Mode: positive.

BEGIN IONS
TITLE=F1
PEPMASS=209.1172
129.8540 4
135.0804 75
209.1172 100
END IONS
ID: The ion is C12H17O3+. A better scan would help confirm this. Confidence 0.97. Observed at 1796 s. Collision energy 23.
Peak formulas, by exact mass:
135.0804 C9H11O+
209.1172 precursor

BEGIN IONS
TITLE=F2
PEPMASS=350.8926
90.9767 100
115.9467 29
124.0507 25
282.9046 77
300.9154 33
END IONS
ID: Reads as inorganic or metal-containing ion. Confidence 0.65. Observed at 1793 s. Collision energy 23.

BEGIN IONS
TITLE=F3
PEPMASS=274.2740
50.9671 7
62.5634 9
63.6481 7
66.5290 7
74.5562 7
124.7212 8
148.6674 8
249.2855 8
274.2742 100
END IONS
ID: Ion formula probably C16H36NO2+. A better scan would help confirm this. Observed at 1793 s. Collision energy 23.

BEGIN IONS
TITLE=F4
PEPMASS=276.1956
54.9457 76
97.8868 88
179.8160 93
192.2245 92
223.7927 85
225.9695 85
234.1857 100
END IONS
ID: Ion formula probably C17H26NO2+. Much of the strong signal is not assigned to this ion. Observed at 1796 s. Collision energy 23.

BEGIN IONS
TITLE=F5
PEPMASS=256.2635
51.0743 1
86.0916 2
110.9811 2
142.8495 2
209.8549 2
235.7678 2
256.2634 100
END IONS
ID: The ion is C16H34NO+. A better scan would help confirm this. Observed at 1795 s. Collision energy 23.

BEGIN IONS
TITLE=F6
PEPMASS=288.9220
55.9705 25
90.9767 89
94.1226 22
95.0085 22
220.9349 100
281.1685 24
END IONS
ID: Reads as inorganic or metal-containing ion. Confidence 0.65. Observed at 1795 s. Collision energy 23.

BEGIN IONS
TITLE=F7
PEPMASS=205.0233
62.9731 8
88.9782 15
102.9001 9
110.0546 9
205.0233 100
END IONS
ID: Reads as inorganic or metal-containing ion. Confidence 0.65. The spectrum may be mixed. Observed at 1796 s. Collision energy 23.

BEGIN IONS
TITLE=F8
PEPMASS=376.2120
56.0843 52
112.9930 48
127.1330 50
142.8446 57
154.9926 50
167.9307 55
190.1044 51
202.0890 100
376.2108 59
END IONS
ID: Ion formula probably C21H30NO5+. This ion alone may not settle the call. Much of the strong signal is not assigned to this ion. Observed at 1797 s. Collision energy 23.

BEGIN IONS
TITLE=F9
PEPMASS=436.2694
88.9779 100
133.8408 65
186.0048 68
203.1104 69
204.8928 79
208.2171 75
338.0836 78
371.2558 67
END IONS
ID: Ion formula probably C24H38NO6+. A better scan would help confirm this. Much of the strong signal is not assigned to this ion. Observed at 1794 s. Collision energy 23.

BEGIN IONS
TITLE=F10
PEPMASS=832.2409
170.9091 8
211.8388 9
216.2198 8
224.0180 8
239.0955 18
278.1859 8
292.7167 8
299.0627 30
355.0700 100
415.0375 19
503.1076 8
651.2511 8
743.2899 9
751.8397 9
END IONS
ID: Reads as siloxane background ion. A better scan would help confirm this. Confidence 0.93. Observed at 1797 s. Collision energy 23.

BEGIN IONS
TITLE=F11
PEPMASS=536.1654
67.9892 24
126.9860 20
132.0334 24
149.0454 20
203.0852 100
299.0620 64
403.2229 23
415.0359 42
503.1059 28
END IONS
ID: Reads as siloxane background ion. A better scan would help confirm this. Confidence 0.93. Observed at 1795 s. Collision energy 23.

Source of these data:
Organism or sample type: Homo sapiens
MS platform: Thermo Orbitrap Exploris 240
Treatment: mock infection
Time: 24 hours post infection
Strain: HFF-hTERT fibroblasts
Material: cultured fibroblast cells
This injection: infection status: Uninfected; sample source: Primary human fibroblast cells (HFF)
Dataset: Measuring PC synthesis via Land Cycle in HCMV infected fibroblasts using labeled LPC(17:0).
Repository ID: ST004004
